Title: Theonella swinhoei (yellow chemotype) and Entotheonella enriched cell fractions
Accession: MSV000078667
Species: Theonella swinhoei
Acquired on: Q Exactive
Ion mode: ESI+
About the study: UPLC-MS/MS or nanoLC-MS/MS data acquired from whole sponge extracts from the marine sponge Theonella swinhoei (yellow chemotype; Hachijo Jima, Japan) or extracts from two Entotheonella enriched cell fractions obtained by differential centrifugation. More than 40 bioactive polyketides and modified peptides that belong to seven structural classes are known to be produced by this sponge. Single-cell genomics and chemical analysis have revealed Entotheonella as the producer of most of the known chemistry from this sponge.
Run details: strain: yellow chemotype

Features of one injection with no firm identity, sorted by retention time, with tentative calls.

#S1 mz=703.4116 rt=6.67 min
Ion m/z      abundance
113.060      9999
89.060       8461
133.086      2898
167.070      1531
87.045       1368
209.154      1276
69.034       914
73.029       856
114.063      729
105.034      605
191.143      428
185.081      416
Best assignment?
Ion formula probably C32H63O16+. Confidence 0.61.
Possible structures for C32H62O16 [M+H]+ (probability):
- C=C(C)C(=O)OCCOCCOCCOCCOCCOCCOCCOCCOCCOCCOCCOCCOCCOCCO: 0.32
- not listed: 0.68
Assigned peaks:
- 69.034 C4H5O+
- 73.029 C3H5O2+
- 87.045 C4H7O2+
- 89.060 C4H9O2+
- 105.034 C7H5O+
- 113.060 C6H9O2+
- 167.070 C9H11O3+
- 185.081 C9H13O4+
- 191.143 C13H19O+
- 209.154 C13H21O2+

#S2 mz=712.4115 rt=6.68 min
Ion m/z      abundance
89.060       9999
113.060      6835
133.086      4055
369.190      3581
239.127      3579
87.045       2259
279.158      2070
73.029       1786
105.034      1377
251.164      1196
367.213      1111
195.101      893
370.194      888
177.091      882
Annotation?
Low-mass fragments fit 89.060 C4H9O2+, 87.045 C4H7O2+, 73.029 C3H5O2+. Formula candidates: C33H62NO15+, score 0.21. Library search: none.

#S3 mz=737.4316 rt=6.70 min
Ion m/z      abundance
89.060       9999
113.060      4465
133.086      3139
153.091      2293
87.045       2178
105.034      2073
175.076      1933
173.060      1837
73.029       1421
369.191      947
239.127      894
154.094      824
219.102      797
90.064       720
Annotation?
Low-mass fragments fit 89.060 C4H9O2+, 87.045 C4H7O2+, 73.029 C3H5O2+. Formula candidates: C36H65O15+, score 0.14. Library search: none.

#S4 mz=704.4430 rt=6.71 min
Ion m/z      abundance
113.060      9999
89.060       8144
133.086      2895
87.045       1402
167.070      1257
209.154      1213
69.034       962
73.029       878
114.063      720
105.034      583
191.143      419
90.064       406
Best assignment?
Low-mass fragments fit 89.060 C4H9O2+, 87.045 C4H7O2+, 73.029 C3H5O2+. No formula scored well. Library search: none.

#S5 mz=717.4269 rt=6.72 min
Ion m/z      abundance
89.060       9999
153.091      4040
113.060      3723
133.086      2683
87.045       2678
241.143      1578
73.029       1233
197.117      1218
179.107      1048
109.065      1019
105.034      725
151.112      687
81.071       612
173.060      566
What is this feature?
Low-mass fragments fit 89.060 C4H9O2+, 87.045 C4H7O2+, 81.071 C6H9+, 73.029 C3H5O2+. Formula candidates: C33H65O16+, score 0.12. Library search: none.

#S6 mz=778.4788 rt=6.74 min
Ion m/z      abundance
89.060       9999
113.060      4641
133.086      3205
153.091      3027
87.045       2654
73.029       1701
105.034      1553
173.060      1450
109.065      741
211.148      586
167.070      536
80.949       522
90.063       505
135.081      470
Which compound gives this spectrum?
Low-mass fragments fit 89.060 C4H9O2+, 87.045 C4H7O2+, 73.029 C3H5O2+. No formula scored well. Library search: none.

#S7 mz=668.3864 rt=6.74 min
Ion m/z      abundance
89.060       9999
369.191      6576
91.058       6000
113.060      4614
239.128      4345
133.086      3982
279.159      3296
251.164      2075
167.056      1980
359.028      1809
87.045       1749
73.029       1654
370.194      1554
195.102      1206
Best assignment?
Low-mass fragments fit 89.060 C4H9O2+, 87.045 C4H7O2+, 73.029 C3H5O2+. No formula scored well. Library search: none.

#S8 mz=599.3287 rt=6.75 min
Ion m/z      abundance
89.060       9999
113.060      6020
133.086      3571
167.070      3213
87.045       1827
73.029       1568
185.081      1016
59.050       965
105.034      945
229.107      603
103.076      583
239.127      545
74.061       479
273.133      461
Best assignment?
Low-mass fragments fit 89.060 C4H9O2+, 87.045 C4H7O2+, 73.029 C3H5O2+, 59.050 C3H7O+. Formula candidates: C27H51O14+, score 0.36. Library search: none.

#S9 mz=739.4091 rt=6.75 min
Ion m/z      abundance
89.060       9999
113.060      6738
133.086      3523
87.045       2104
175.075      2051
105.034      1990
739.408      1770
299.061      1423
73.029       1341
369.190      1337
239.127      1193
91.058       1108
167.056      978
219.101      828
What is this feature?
Low-mass fragments fit 89.060 C4H9O2+, 87.045 C4H7O2+, 73.029 C3H5O2+. Formula candidates: C35H63O16+, score 0.26; C42H59O11+, score 0.09. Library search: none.

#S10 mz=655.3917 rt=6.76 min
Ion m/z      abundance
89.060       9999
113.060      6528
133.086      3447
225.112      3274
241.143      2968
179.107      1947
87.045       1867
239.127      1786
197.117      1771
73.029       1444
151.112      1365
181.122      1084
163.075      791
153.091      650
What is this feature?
Low-mass fragments fit 89.060 C4H9O2+, 87.045 C4H7O2+, 73.029 C3H5O2+. Formula candidates: C31H59O14+, score 0.17. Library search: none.

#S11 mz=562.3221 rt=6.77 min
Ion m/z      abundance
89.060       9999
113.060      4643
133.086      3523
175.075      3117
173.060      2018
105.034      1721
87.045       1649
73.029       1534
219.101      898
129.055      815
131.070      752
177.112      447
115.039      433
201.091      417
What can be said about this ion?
Low-mass fragments fit 89.060 C4H9O2+, 87.045 C4H7O2+, 73.029 C3H5O2+. Formula candidates: C27H48NO11+, score 0.16. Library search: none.

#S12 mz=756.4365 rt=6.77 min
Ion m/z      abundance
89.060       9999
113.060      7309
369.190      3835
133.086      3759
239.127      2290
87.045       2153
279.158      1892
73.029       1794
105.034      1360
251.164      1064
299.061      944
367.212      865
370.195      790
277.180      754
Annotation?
Low-mass fragments fit 89.060 C4H9O2+, 87.045 C4H7O2+, 73.029 C3H5O2+. Formula candidates: C35H66NO16+, score 0.24. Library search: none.

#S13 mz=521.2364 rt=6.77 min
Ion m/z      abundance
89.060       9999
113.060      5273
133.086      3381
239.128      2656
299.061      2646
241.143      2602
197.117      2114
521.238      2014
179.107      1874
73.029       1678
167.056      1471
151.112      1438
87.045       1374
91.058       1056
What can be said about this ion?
Low-mass fragments fit 89.060 C4H9O2+, 87.045 C4H7O2+, 73.029 C3H5O2+. No formula scored well. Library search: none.

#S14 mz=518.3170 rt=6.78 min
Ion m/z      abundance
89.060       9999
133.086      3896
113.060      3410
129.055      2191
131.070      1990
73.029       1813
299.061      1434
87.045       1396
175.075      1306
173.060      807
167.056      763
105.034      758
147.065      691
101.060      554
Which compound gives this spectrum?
Ion formula probably C22H48NO12+. Confidence 0.64.
Assigned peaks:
- 73.029 C3H5O2+
- 87.045 C4H7O2+
- 89.060 C4H9O2+
- 101.060 C5H9O2+
- 105.034 C7H5O+
- 113.060 C6H9O2+
- 129.055 C6H9O3+
- 131.070 C6H11O3+
- 147.065 C6H11O4+
- 167.056 C5H11O6+
- 175.075 C11H11O2+

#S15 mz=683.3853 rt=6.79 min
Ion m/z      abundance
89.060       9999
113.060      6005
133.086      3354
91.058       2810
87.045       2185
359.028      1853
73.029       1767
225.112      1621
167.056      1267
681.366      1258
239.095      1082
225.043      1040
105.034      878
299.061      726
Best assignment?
Low-mass fragments fit 89.060 C4H9O2+, 87.045 C4H7O2+, 73.029 C3H5O2+. No formula scored well. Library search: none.
